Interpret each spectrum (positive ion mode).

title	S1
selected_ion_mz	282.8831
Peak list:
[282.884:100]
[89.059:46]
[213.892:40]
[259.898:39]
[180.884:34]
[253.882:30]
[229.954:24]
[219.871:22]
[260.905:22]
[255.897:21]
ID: Reads as inorganic or metal-containing ion. Retention 632 s.

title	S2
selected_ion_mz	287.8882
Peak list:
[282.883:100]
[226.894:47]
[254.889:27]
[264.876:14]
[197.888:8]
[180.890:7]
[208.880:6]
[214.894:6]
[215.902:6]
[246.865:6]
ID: Reads as inorganic or metal-containing ion. Retention 634 s.

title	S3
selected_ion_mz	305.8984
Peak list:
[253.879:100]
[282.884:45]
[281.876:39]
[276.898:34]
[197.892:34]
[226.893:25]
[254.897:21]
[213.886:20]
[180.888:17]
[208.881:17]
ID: Reads as inorganic or metal-containing ion. Retention 649 s.

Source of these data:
Species: Homo sapiens
Acquired on: maXis
Extract: 90% ethanol-water
Material: feces (swab extract)
Project: AMG Veg 500 09222016
Repository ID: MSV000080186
